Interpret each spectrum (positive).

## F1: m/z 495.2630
327.077 8 C18H16O4P+ (C12H24 lost)
383.140 45 C22H24O4P+ (C8H16 lost)
384.143 3
439.202 100 C26H32O4P+ (C4H8 lost)
440.206 8
495.264 87 precursor
Interpretation: Tentatively tris(4-tert-butylphenyl) phosphate, CC(C)(C)c1ccc(OP(=O)(Oc2ccc(C(C)(C)C)cc2)Oc2ccc(C(C)(C)C)cc2)cc1 (C30H39O4P, [M+H]+). Class: Organic phosphoric acids and derivatives. Elutes at 59.6 min.
Structure candidates for C30H39O4P [M+H]+, most likely first: 0.54 tris(4-tert-butylphenyl) phosphate, CC(C)(C)c1ccc(OP(=O)(Oc2ccc(C(C)(C)C)cc2)Oc2ccc(C(C)(C)C)cc2)cc1; 0.09 Tris(tert-butylphenyl) phosphate, CC(C)(C)c1ccccc1OP(=O)(Oc1ccccc1C(C)(C)C)Oc1ccccc1C(C)(C)C; 0.06 tris[4-(2-methylpropyl)phenyl] phosphate, CC(C)Cc1ccc(OP(=O)(Oc2ccc(CC(C)C)cc2)Oc2ccc(CC(C)C)cc2)cc1; 0.31 not listed

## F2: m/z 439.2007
327.077 97 C18H16O4P+ (C8H16 lost)
383.140 100 C22H24O4P+ (C4H8 lost)
439.202 42 precursor
Interpretation: Ion C26H32O4P+, likely [M+H]+ of C26H31O4P; structure open. Elutes at 59.7 min.
Structure candidates for C26H31O4P [M+H]+, most likely first: 0.30 bis(4-tert-butylphenyl) phenyl phosphate, CC(C)(C)c1ccc(OP(=O)(Oc2ccccc2)Oc2ccc(C(C)(C)C)cc2)cc1; 0.12 bis(2-tert-butylphenyl) phenyl phosphate, CC(C)(C)c1ccccc1OP(=O)(Oc1ccccc1)Oc1ccccc1C(C)(C)C; 0.03 (2,4-ditert-butylphenyl) diphenyl phosphate, CC(C)(C)c1ccc(OP(=O)(Oc2ccccc2)Oc2ccccc2)c(C(C)(C)C)c1; 0.55 not listed

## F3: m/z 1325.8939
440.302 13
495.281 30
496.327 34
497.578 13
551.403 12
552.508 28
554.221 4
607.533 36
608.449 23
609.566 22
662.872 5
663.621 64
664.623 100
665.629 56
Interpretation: Best ion formula, uncertain: C84H127O8P2+. Another ion of the same compound would help confirm this. Much of the strong signal is not assigned to this ion. Elutes at 59.7 min.

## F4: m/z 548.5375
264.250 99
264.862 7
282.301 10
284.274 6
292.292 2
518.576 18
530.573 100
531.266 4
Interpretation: The ion is C36H70NO2+. A better scan would help confirm this. Much of the strong signal is not assigned to this ion. Elutes at 59.8 min.

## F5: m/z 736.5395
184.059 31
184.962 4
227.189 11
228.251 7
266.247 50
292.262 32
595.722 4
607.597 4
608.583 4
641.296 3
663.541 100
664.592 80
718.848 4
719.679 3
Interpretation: Best ion formula, uncertain: C51H71NNaO+. A better scan would help confirm this. Elutes at 59.9 min.

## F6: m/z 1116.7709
97.028 2
252.268 12 C17H34N+
264.268 100 C18H34N+
282.278 14 C18H36NO+
292.299 3
600.606 3
612.605 6
614.622 7 C42H80NO+
630.616 9 C42H80NO2+
Interpretation: Tentatively iGb3Cer d18:1/24:1, CCCCCCCCC=CCCCCCCCCCCCCCC(=O)NC(COC1OC(CO)C(OC2OC(CO)C(O)C(OC3OC(CO)C(O)C(O)C3O)C2O)C(O)C1O)C(O)C=CCCCCCCCCCCCCC or a related isomer (C60H111NO18, [M+H-H2O]+). Elutes at 60.0 min.

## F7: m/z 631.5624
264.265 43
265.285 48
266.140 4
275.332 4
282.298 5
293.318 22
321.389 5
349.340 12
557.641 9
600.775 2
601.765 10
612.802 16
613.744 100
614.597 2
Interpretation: The ion is C41H75O4+. A better scan would help confirm this. Much of the strong signal is not assigned to this ion. Elutes at 60.1 min.

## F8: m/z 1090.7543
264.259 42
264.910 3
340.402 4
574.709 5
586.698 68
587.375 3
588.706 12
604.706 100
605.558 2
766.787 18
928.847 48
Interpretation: The ion is C58H108NO17+. A better scan would help confirm this. Much of the strong signal is not assigned to this ion. Elutes at 60.2 min.

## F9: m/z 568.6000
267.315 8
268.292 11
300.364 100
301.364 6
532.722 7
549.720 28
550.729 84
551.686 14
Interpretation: The ion is C37H78NO2+. A better scan would help confirm this. Elutes at 60.2 min.

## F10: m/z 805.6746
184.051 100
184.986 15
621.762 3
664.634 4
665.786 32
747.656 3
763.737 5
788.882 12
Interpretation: Best ion formula, uncertain: C45H94N2O7P+. A better scan would help confirm this. Elutes at 60.2 min.

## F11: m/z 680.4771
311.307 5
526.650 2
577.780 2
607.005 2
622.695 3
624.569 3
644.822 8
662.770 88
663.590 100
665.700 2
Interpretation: Best ion formula, uncertain: C42H67NO4P+. Another ion of the same compound would help confirm this. Much of the strong signal is not assigned to this ion. Elutes at 60.2 min.

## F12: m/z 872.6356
210.126 100 C15H16N+
309.344 15
686.759 2
687.808 27
759.892 3
814.909 3
840.875 2
854.951 3
Interpretation: Tentatively the lipid PS 42:2 (C48H90NO10P, [M+H]+). A better scan would help confirm this. Elutes at 60.3 min.

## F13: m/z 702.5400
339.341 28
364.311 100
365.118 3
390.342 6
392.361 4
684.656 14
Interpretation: Tentatively the lipid PE 34:0 (C39H78NO8P, [M+H-H2O]+). A better scan would help confirm this. Elutes at 60.3 min.

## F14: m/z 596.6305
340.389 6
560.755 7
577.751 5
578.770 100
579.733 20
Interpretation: Likely inorganic or metal-containing ion. Elutes at 60.4 min.

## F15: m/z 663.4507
439.202 13 C26H32O4P+
495.264 100 C30H40O4P+ (C12H24 lost)
551.327 79 C34H48O4P+ (C8H16 lost)
607.389 24 C38H56O4P+ (C4H8 lost)
663.452 2 precursor
Interpretation: Likely Tris(2,4-di-tert-butylphenyl)phosphate, CC(C)(C)c1ccc(OP(=O)(Oc2ccc(C(C)(C)C)cc2C(C)(C)C)Oc2ccc(C(C)(C)C)cc2C(C)(C)C)c(C(C)(C)C)c1 (C42H63O4P, [M+H]+). Elutes at 60.4 min.
Structure candidates for C42H63O4P [M+H]+, most likely first: 0.80 Tris(2,4-di-tert-butylphenyl)phosphate, CC(C)(C)c1ccc(OP(=O)(Oc2ccc(C(C)(C)C)cc2C(C)(C)C)Oc2ccc(C(C)(C)C)cc2C(C)(C)C)c(C(C)(C)C)c1; 0.04 tris(3,5-ditert-butylphenyl) phosphate, CC(C)(C)c1cc(OP(=O)(Oc2cc(C(C)(C)C)cc(C(C)(C)C)c2)Oc2cc(C(C)(C)C)cc(C(C)(C)C)c2)cc(C(C)(C)C)c1; 0.16 not listed

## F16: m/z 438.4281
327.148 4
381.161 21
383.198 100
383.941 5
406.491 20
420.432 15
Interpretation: Best ion formula, uncertain: C28H56NO2+. A better scan would help confirm this. Much of the strong signal is not assigned to this ion. Elutes at 60.5 min.

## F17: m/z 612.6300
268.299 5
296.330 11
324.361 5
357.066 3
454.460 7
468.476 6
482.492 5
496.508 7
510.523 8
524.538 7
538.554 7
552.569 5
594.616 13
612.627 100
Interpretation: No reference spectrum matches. Formula candidates: C39H82NO3+ 0.62. Top candidate: [M+H]+ of C39H81NO3. If C39H82NO3+: fragment formulas: 594.616 C39H80NO2+, 552.569 C36H74NO2+, 538.554 C35H72NO2+, 524.538 C34H70NO2+, 510.523 C33H68NO2+, 496.508 C32H66NO2+, 482.492 C31H64NO2+, 468.476 C30H62NO2+, 454.460 C29H60NO2+, 324.361 C22H46N+, 296.330 C20H42N+, 268.299 C18H38N+. Elutes at 60.5 min.

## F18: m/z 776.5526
95.085 8 C7H11+
120.966 45
121.101 6 C9H13+
135.116 7 C10H15+
145.997 10 C2H6NNaO3P+
164.008 68 C2H8NNaO4P+
184.073 100
185.076 9
279.267 23 C19H35O+
493.267 24 C25H43NaO6P+
613.553 15
635.534 37 C41H72NaO3+ (C2H8NO4P lost)
653.547 6
733.512 65 C41H75NaO7P+ (C2H5N lost)
Interpretation: Best ion formula, uncertain: C43H80NNaO7P+. Elutes at 60.5 min.

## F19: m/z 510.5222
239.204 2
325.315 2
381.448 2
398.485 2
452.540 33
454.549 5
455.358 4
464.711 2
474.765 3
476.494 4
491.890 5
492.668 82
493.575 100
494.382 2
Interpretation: The ion is C33H68NO2+. A better scan would help confirm this. Much of the strong signal is not assigned to this ion. Elutes at 60.5 min.

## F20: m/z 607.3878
95.085 3
109.101 2
383.140 3
439.202 22 C26H32O4P+ (C12H24 lost)
495.264 100 C30H40O4P+ (C8H16 lost)
551.327 28 C34H48O4P+ (C4H8 lost)
607.391 2 precursor
Interpretation: Ion C38H56O4P+, likely [M+H]+ of C38H55O4P; structure open. Class: Organic phosphoric acids and derivatives. Elutes at 60.5 min.
Structure candidates for C38H55O4P [M+H]+, most likely first: 0.16 CC(C)(C)c1ccc(OP(=O)(Oc2ccc(C(C)(C)C)cc2C(C)(C)C)Oc2ccc(C(C)(C)C)cc2C(C)(C)C)cc1 (in silico); 0.04 (2-tert-butylphenyl) bis(2,4-ditert-butylphenyl) phosphate, CC(C)(C)c1ccc(OP(=O)(Oc2ccccc2C(C)(C)C)Oc2ccc(C(C)(C)C)cc2C(C)(C)C)c(C(C)(C)C)c1; 0.80 not listed

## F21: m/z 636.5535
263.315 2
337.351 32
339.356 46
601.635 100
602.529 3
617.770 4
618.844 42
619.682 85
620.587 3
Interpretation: Likely inorganic or metal-containing ion. Elutes at 60.7 min.

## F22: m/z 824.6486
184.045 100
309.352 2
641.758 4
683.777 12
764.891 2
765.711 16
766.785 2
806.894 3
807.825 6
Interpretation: Best ion formula, uncertain: C48H91NO7P+. A better scan would help confirm this. Elutes at 60.7 min.

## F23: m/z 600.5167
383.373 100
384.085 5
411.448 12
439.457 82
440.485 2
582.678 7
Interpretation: The ion is C35H70NO6+. Class: Glycerolipids. A better scan would help confirm this. Elutes at 60.8 min.

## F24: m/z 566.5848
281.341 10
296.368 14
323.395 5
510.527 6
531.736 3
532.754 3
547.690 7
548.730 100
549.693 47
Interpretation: Best ion formula, uncertain: C37H76NO2+. Elutes at 61.0 min.

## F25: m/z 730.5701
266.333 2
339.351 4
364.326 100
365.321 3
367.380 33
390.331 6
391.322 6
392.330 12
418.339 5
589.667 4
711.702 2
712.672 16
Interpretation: Best ion formula, uncertain: C41H81NO7P+. Elutes at 61.1 min.

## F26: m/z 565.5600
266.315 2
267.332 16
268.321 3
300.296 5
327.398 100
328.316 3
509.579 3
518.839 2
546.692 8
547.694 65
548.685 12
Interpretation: The ion is C36H73N2O2+. A better scan would help confirm this. Elutes at 61.1 min.

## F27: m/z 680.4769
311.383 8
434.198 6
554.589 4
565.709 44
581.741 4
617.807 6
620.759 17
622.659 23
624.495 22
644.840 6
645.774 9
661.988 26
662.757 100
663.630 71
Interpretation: Best ion formula, uncertain: C42H67NO4P+. Another ion of the same compound would help confirm this. Much of the strong signal is not assigned to this ion. Elutes at 61.3 min.

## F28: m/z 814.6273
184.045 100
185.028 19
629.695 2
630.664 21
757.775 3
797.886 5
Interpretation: Best ion formula, uncertain: C46H89NO8P+. Elutes at 61.3 min.

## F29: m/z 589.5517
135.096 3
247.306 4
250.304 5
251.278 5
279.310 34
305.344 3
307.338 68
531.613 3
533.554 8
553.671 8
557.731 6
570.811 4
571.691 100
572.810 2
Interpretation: The ion is C39H73O3+. A better scan would help confirm this. Elutes at 61.4 min.

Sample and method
Organism or sample type: Homo sapiens
Mass spectrometer: LTQ Orbitrap Velos
Sample: material: primary human airway epithelial cells; method: lipidomics LC-MS/MS positive mode, HSS T3 column, LTQ Orbitrap Velos; time: 36 h; treatment: mock infection
Title: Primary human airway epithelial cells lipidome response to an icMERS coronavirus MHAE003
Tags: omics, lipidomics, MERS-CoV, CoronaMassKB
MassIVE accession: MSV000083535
